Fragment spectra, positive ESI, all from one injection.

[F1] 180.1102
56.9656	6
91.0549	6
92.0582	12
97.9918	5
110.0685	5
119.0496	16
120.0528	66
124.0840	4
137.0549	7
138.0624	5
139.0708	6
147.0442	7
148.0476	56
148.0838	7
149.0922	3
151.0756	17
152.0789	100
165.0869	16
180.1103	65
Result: Ion formula C11H15O2+; adduct and structure open. The selected precursor is its M+1 isotope peak. It comes off at 1431 s.

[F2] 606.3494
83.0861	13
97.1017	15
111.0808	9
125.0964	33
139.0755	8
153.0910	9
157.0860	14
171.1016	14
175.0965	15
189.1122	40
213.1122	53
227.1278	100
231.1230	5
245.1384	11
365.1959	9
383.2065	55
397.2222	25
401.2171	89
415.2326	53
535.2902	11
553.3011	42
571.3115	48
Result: Tentative composition C29H52NO12+. It comes off at 1441 s.
Annotated peaks: 571.3115 = C29H47O11+ | 553.3011 = C29H45O10+ | 535.2902 = C29H43O9+ | 415.2326 = C21H35O8+ | 401.2171 = C20H33O8+ | 397.2222 = C21H33O7+ | 383.2065 = C20H31O7+ | 245.1384 = C12H21O5+ | 231.1230 = C11H19O5+ | 227.1278 = C12H19O4+ | 213.1122 = C11H17O4+ | 189.1122 = C9H17O4+ | 175.0965 = C8H15O4+ | 171.1016 = C9H15O3+ | 157.0860 = C8H13O3+ | 153.0910 = C9H13O2+ | 139.0755 = C8H11O2+ | 125.0964 = C8H13O+ | 111.0808 = C7H11O+ | 97.1017 = C7H13+ | 83.0861 = C6H11+

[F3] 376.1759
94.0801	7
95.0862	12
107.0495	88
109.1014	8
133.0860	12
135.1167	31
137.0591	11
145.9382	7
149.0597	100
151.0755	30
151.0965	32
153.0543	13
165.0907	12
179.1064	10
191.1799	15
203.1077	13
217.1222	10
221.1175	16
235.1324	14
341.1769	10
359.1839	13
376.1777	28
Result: Tentative composition C20H26NO6+. It comes off at 1441 s.
Annotated peaks: 376.1777 = C20H26NO6+ precursor | 235.1324 = C14H19O3+ | 221.1175 = C13H17O3+ | 217.1222 = C14H17O2+ | 203.1077 = C13H15O2+ | 191.1799 = C14H23+ | 179.1064 = C11H15O2+ | 165.0907 = C10H13O2+ | 153.0543 = C8H9O3+ | 151.0965 = C6H15O4+ | 151.0755 = C9H11O2+ | 149.0597 = C9H9O2+ | 137.0591 = C8H9O2+ | 135.1167 = C10H15+ | 133.0860 = C6H13O3+ | 109.1014 = C8H13+ | 107.0495 = C7H7O+ | 95.0862 = C7H11+

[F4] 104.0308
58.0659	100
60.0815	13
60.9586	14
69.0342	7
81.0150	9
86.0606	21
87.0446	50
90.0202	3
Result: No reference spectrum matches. Formula: undetermined. It comes off at 1452 s.

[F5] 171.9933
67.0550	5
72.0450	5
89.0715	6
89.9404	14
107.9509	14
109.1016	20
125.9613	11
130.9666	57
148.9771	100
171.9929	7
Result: Likely inorganic or metal-containing ion. It comes off at 1453 s.

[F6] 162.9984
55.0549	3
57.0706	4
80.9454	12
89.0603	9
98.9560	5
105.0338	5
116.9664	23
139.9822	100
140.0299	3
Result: Likely inorganic or metal-containing ion. It comes off at 1455 s.

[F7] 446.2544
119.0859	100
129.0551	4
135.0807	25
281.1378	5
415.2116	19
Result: Ion C25H36NO6+, likely [M+NH4]+ of C25H32O6; structure open. It comes off at 1461 s.
Candidates for C25H32O6 [M+NH4]+, with the chance of each: Cc1ccc(C2OC(C(O)CO)C3OC(c4ccc(C)c(C)c4)OC(C)C3O2)cc1C 0.13 | Cc1ccc(C2OC3COC(c4ccc(C(C)C)cc4)OC3C(C(O)CO)O2)cc1C 0.09 | Cc1ccc(C2OCC3OC(c4ccc(C(C)C)cc4)OC(C(O)CO)C3O2)cc1C 0.05 | none of these 0.73
Annotated peaks: 415.2116 = C24H31O6+ | 135.0807 = C9H11O+ | 119.0859 = C9H11+

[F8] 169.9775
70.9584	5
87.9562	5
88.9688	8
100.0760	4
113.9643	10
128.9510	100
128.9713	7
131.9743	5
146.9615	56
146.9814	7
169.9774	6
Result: Likely inorganic or metal-containing ion. It comes off at 1466 s.

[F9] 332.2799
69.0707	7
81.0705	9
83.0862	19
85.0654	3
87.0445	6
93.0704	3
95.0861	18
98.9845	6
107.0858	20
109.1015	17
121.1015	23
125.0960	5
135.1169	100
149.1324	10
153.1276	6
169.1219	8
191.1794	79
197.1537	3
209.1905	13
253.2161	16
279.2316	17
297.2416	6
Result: Ion C18H38NO4+, likely [M+NH4]+ of C18H34O4; structure open. It comes off at 1471 s.
Candidates for C18H34O4 [M+NH4]+, with the chance of each: CC(C)CC(C)(C#CC(C)(CC(C)C)OCCO)OCCO 0.29 | none of these 0.71
Annotated peaks: 279.2316 = C18H31O2+ | 253.2161 = C16H29O2+ | 169.1219 = C10H17O2+ | 153.1276 = C10H17O+ | 149.1324 = C11H17+ | 135.1169 = C10H15+ | 125.0960 = C8H13O+ | 121.1015 = C9H13+ | 109.1015 = C8H13+ | 107.0858 = C8H11+ | 95.0861 = C7H11+ | 87.0445 = C4H7O2+ | 83.0862 = C6H11+ | 81.0705 = C6H9+ | 69.0707 = C5H9+

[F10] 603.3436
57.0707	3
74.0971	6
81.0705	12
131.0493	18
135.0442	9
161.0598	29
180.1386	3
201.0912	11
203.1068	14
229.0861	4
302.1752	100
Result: Ion C36H47N2O6+, likely [2M+H]+ of C18H23NO3; structure open. Class: Benzodioxoles. Another ion of the same compound would help confirm this. It comes off at 1484 s.
Annotated peaks: 302.1752 = C18H24NO3+ | 203.1068 = C13H15O2+ | 201.0912 = C13H13O2+ | 161.0598 = C10H9O2+ | 135.0442 = C8H7O2+ | 131.0493 = C9H7O+ | 81.0705 = C6H9+ | 74.0971 = C4H12N+

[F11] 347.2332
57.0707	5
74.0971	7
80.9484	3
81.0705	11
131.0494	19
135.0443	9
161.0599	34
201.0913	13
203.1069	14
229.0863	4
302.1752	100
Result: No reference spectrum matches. Tentative formulas, best first: C20H31N2O3+ 0.89. Top candidate: [M+H]+ of C20H30N2O3. Under C20H31N2O3+: assigned ions: 302.1752 C18H24NO3+, 203.1069 C13H15O2+, 201.0913 C13H13O2+, 161.0599 C10H9O2+, 135.0443 C8H7O2+, 131.0494 C9H7O+, 81.0705 C6H9+, 74.0971 C4H12N+, 57.0707 C4H9+. Mass differences fit C2H7N to 302.1752. It comes off at 1484 s.

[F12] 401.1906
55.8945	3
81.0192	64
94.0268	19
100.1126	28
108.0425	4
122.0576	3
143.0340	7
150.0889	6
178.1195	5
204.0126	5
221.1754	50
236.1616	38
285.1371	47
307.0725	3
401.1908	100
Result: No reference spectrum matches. Formula: undetermined. Small ions: 143.0340 C6H7O4+, 100.1126 C6H14N+. It comes off at 1486 s.

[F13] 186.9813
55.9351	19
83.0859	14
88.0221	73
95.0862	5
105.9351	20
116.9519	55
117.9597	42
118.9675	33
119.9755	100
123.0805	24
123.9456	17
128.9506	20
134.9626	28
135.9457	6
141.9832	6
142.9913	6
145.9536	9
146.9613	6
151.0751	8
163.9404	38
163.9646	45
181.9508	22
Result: Likely inorganic or metal-containing ion. It comes off at 1494 s.

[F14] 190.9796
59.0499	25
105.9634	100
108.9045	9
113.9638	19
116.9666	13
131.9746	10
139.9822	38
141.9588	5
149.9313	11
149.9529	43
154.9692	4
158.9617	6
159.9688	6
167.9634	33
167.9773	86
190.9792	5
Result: Likely inorganic or metal-containing ion. It comes off at 1498 s.

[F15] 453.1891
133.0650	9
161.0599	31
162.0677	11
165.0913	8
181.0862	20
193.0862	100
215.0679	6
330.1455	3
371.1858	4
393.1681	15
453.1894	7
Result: Likely C=CCc1cc(OC)c(OC(C)C(OC(C)=O)c2ccc(OC)c(OC)c2)c(OC)c1 or a close isomer (C24H30O7, [M+Na]+). It comes off at 1500 s.
Candidates for C24H30O7 [M+Na]+, with the chance of each: C=CCc1cc(OC)c(OC(C)C(OC(C)=O)c2ccc(OC)c(OC)c2)c(OC)c1 0.06 | C=CCc1ccc(OC)c(OC(C)C(OC(C)=O)c2ccc(OC)c(OC)c2)c1OC 0.06 | C=CCc1cc(OC)c(OC)cc1OC(C)C(OC(C)=O)c1ccc(OC)c(OC)c1 0.05 | none of these 0.83
Annotated peaks: 453.1894 = C24H30NaO7+ precursor | 393.1681 = C22H26NaO5+ | 371.1858 = C22H27O5+ | 215.0679 = C11H12NaO3+ | 193.0862 = C11H13O3+ | 181.0862 = C10H13O3+ | 165.0913 = C10H13O2+ | 162.0677 = C10H10O2+• | 161.0599 = C10H9O2+ | 133.0650 = C9H9O+

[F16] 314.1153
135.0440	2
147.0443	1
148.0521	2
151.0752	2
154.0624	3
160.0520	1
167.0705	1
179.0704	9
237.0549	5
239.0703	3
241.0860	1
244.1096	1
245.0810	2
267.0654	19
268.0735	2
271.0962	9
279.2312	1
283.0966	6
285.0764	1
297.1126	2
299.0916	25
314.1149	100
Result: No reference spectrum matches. Tentative formulas, best first: C14H21NO5P+ 0.28. It comes off at 1501 s.

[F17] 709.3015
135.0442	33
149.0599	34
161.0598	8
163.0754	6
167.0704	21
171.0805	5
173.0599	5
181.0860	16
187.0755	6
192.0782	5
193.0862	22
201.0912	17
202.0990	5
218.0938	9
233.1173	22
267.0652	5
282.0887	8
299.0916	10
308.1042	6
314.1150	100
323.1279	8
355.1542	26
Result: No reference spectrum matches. Tentative formulas, best first: C42H45O10+ 0.74. Top candidate: [M+H]+ of C42H44O10. Under C42H45O10+: peaks explained: 355.1542 C21H23O5+, 323.1279 C20H19O4+, 299.0916 C17H15O5+, 267.0652 C16H11O4+, 233.1173 C14H17O3+, 201.0912 C13H13O2+, 193.0862 C11H13O3+, 187.0755 C12H11O2+, 181.0860 C10H13O3+, 173.0599 C11H9O2+, 171.0805 C12H11O+, 167.0704 C9H11O3+, 163.0754 C10H11O2+, 161.0598 C10H9O2+, 149.0599 C9H9O2+, 135.0442 C8H7O2+. It comes off at 1503 s.

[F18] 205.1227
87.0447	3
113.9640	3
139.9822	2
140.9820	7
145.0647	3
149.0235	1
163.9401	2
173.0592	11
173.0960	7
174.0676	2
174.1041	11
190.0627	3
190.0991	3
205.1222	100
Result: Tentative composition C13H17O2+. It comes off at 1506 s.

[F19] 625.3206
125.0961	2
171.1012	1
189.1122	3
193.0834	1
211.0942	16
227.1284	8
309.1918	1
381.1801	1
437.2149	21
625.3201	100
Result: Tentative composition C30H50NaO12+. It comes off at 1508 s.
Annotated peaks: 625.3201 = C30H50NaO12+ precursor | 437.2149 = C21H34NaO8+ | 227.1284 = C12H19O4+ | 211.0942 = C9H16NaO4+ | 193.0834 = C9H14NaO3+ | 189.1122 = C9H17O4+ | 171.1012 = C9H15O3+ | 125.0961 = C8H13O+

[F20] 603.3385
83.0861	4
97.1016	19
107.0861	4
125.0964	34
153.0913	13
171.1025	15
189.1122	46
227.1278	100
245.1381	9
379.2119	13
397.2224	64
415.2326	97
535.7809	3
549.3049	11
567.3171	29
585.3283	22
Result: Tentative composition C30H51O12+. It comes off at 1509 s.
Annotated peaks: 585.3283 = C30H49O11+ | 567.3171 = C30H47O10+ | 415.2326 = C21H35O8+ | 397.2224 = C21H33O7+ | 379.2119 = C21H31O6+ | 245.1381 = C12H21O5+ | 227.1278 = C12H19O4+ | 189.1122 = C9H17O4+ | 171.1025 = C9H15O3+ | 153.0913 = C9H13O2+ | 125.0964 = C8H13O+ | 97.1016 = C7H13+

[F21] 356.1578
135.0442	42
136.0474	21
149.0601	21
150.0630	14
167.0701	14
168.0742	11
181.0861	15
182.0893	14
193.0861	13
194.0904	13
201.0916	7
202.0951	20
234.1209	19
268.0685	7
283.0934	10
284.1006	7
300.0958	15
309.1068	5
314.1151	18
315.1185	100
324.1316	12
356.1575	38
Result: Ion formula C21H23O5+; adduct and structure open. The selected precursor is its M+1 isotope peak. It comes off at 1517 s.

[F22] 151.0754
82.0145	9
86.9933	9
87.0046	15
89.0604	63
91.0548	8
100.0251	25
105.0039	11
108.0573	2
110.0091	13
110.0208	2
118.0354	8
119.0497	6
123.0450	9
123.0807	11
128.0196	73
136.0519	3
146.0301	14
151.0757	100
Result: Ion formula C9H11O2+; adduct and structure open. May be an in-source fragment. It comes off at 1519 s.

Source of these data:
Organism or sample type: Piper nigrum
Instrument: Q Exactive
Study design: Leaf and stem tissues of five Piper species were profiled by untargeted mass spectrometry to chemotype them. Two cultivars of Piper methysticum are included. The design compares plant organs and species.
Material: leaf
Data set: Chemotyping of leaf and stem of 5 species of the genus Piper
